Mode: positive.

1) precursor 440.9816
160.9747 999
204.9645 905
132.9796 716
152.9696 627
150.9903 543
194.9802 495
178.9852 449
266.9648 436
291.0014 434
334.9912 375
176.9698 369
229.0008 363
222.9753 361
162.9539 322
Likely inorganic or metal-containing ion. Confidence 0.80. RT = 310 s

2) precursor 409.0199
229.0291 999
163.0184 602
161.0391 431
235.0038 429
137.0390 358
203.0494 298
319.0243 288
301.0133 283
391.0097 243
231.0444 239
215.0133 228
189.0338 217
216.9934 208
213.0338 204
Likely metal adduct ion. Confidence 0.76. RT = 297 s

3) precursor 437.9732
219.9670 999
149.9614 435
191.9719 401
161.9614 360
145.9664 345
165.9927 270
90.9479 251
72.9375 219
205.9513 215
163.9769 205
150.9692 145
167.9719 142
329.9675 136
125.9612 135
Likely inorganic or metal-containing ion. Confidence 0.80. RT = 306 s

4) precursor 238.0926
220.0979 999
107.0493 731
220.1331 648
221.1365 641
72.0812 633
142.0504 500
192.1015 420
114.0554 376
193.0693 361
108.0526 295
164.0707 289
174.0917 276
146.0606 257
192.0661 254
Low-mass fragments fit 114.0554 C5H8NO2+, 72.0812 C4H10N+. Formula: undetermined. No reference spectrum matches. RT = 309 s

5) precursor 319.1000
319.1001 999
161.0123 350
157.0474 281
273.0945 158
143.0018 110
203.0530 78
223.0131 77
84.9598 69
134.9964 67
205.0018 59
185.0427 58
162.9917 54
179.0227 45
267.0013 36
Likely formula C11H20O9 ([M+Na]+, ion C11H20NaO9+). RT = 301 s

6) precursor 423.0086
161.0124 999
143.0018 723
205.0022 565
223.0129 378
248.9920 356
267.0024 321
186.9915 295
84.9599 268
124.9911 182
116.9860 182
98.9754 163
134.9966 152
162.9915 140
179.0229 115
Likely metal adduct ion. Confidence 0.62. RT = 296 s

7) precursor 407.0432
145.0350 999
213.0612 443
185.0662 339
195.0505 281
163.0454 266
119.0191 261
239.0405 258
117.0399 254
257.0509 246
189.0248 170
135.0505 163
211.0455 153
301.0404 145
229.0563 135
The ion is C12H16NaO14+. Class: Carboxylic acids and derivatives. Another ion of the same compound would help confirm this. Confidence 0.97. RT = 304 s.
Peak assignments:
- 185.0662 C5H13O7+
- 189.0248 C3H9O9+
- 195.0505 C6H11O7+
- 211.0455 C6H11O8+
- 213.0612 C6H13O8+
- 229.0563 C6H13O9+
- 239.0405 C7H11O9+
- 257.0509 C7H13O10+
- 301.0404 C8H13O12+

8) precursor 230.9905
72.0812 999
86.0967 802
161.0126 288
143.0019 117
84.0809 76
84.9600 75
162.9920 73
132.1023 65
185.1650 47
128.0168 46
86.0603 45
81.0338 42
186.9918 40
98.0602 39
Formula: undetermined. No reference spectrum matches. RT = 308 s

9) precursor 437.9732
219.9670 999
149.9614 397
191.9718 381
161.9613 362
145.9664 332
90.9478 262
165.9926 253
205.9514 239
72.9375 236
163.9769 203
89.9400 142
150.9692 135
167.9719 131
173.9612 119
Likely inorganic or metal-containing ion. Confidence 0.80. RT = 315 s

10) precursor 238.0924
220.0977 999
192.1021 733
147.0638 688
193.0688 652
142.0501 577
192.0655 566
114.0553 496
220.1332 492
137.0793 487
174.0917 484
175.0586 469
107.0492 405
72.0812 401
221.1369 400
Low-mass fragments fit 114.0553 C5H8NO2+, 72.0812 C4H10N+. Formula: undetermined. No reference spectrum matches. RT = 298 s

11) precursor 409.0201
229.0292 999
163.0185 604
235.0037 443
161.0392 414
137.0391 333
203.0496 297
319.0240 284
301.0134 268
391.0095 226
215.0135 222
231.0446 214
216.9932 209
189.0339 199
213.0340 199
Likely metal adduct ion. Confidence 0.76. RT = 307 s

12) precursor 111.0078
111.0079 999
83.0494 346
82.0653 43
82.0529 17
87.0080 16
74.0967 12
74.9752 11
The ion is C5H3O3+. May be an in-source fragment. RT = 306 s

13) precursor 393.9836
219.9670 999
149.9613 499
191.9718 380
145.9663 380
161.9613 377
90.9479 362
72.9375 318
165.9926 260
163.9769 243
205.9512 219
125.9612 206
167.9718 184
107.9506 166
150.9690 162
Likely inorganic or metal-containing ion. Confidence 0.80. RT = 306 s

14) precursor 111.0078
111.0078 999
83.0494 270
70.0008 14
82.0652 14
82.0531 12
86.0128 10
The ion is C5H3O3+. May be an in-source fragment. RT = 296 s

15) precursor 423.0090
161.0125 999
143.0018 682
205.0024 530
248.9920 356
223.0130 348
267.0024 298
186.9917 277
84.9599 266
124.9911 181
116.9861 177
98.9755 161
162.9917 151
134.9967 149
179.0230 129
Likely metal adduct ion. Confidence 0.62. RT = 315 s

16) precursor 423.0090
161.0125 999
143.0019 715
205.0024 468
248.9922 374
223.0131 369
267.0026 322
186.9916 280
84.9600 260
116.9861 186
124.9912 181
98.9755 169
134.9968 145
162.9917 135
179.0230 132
Likely metal adduct ion. Confidence 0.62. RT = 305 s

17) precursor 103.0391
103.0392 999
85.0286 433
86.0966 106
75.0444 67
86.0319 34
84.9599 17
Precursor loses H2O to 85.0286, CO to 75.0444. Low-mass fragments fit 85.0286 C4H5O2+, 75.0444 C3H7O2+. Formula: undetermined. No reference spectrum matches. RT = 311 s

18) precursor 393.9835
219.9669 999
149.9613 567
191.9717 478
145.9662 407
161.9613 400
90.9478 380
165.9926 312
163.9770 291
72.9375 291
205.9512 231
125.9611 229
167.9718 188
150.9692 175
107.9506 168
Likely inorganic or metal-containing ion. Confidence 0.80. RT = 297 s

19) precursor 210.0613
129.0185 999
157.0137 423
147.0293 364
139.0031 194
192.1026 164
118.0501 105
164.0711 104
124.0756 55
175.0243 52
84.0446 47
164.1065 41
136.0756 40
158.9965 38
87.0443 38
[M+NH4]+ of C6H8O7, probably Citric acid, O=C(O)CC(O)(CC(=O)O)C(=O)O. Class: Carboxylic acids and derivatives. Confidence 0.89. RT = 315 s.
Candidates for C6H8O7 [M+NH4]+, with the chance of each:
- Citric acid, O=C(O)CC(O)(CC(=O)O)C(=O)O 0.89
- none of these 0.11
Peak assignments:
- 129.0185 C5H5O4+ (loss of CH7NO3)
- 147.0293 C5H7O5+ (loss of CH5NO2)
- 157.0137 C6H5O5+ (loss of 2 H2O + NH3)
- 175.0243 C6H7O6+ (loss of H2O + NH3)

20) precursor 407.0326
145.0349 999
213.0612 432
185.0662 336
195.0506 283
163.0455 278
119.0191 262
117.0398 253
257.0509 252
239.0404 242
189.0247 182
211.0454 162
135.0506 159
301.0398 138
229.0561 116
Formula: undetermined. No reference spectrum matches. RT = 301 s

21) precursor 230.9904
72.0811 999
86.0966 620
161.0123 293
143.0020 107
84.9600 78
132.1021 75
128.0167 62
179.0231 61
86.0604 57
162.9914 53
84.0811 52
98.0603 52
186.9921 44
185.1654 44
Formula: undetermined. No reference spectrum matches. RT = 298 s

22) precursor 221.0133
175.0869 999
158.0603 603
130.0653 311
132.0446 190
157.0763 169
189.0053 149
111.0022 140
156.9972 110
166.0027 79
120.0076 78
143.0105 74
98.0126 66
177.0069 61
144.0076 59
Precursor loses CH2O2 + H2O to 156.9972. Formula: undetermined. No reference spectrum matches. RT = 298 s

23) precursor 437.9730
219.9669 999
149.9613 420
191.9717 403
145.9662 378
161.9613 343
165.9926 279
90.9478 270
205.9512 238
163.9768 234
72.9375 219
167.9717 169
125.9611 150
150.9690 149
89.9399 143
Likely inorganic or metal-containing ion. Confidence 0.80. RT = 297 s

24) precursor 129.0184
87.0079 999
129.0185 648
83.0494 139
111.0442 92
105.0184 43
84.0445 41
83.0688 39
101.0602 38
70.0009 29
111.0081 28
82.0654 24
Tentative composition C5H5O4+. Confidence 0.83. RT = 305 s.
Candidates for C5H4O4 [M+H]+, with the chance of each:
- 2-methylidene-1,3-dioxane-4,6-dione, C=C1OC(=O)CC(=O)O1 0.11
- 1,4-dioxepine-5,7-dione, O=C1CC(=O)OC=CO1 0.08
- 1,5-dioxaspiro[3.3]heptane-2,6-dione, O=C1CC2(CC(=O)O2)O1 0.05
- O=C1C=C(O)OC(=O)C1 (in silico) 0.05
- 4,5-dihydroxypyran-2-one, O=c1cc(O)c(O)co1 0.05
- none of these 0.66
Peak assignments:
- 87.0079 C3H3O3+ (loss of C2H2O)
- 129.0185 C5H5O4+ (precursor)

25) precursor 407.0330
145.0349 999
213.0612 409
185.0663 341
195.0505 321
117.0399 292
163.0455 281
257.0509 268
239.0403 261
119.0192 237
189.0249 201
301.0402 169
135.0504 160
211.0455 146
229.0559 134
Formula: undetermined. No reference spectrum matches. RT = 310 s

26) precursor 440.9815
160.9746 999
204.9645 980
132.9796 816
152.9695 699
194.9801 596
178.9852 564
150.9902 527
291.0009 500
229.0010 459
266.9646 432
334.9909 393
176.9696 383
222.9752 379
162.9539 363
Likely inorganic or metal-containing ion. Confidence 0.80. RT = 301 s

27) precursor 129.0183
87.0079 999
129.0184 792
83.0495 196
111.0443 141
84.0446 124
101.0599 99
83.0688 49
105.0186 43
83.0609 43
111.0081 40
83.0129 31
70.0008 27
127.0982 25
Tentative composition C5H5O4+. Confidence 0.79. RT = 314 s.
Candidates, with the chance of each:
- 2-methylidene-1,3-dioxane-4,6-dione, C=C1OC(=O)CC(=O)O1 as [M+H]+ 0.05
- Acetonedicarboxylic acid, O=C(O)CC(=O)CC(=O)O as [M+H-H2O]+ 0.05
- 3-acetyloxy-3-oxopropanoic acid, CC(=O)OC(=O)CC(=O)O as [M+H-H2O]+ 0.04
- 1,4-dioxepine-5,7-dione, O=C1CC(=O)OC=CO1 as [M+H]+ 0.03
- none of these 0.83
Peak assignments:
- 87.0079 C3H3O3+ (loss of C2H2O)
- 129.0184 C5H5O4+ (precursor)

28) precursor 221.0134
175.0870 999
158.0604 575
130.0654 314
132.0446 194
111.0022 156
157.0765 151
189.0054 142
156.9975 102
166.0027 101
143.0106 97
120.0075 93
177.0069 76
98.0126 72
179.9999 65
Precursor loses CH2O2 + H2O to 156.9975. Formula: undetermined. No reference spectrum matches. RT = 308 s

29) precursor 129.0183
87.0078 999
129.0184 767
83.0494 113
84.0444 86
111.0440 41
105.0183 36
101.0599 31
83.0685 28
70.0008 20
Tentative composition C5H5O4+. Confidence 0.83. RT = 295 s.
Candidates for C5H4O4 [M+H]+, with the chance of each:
- 2-methylidene-1,3-dioxane-4,6-dione, C=C1OC(=O)CC(=O)O1 0.11
- 1,4-dioxepine-5,7-dione, O=C1CC(=O)OC=CO1 0.08
- 1,5-dioxaspiro[3.3]heptane-2,6-dione, O=C1CC2(CC(=O)O2)O1 0.05
- O=C1C=C(O)OC(=O)C1 (in silico) 0.05
- 4,5-dihydroxypyran-2-one, O=c1cc(O)c(O)co1 0.05
- none of these 0.66
Peak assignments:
- 87.0078 C3H3O3+ (loss of C2H2O)
- 129.0184 C5H5O4+ (precursor)

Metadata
Organism: Solanum lycopersicum
Acquired on: Q Exactive
Method: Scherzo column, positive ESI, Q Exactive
Material: Placenta
Extract: methanol-water (1:1)
Study: Tomato Endophyte Positive Mode
Keywords: Tomato, Endophyte
Repository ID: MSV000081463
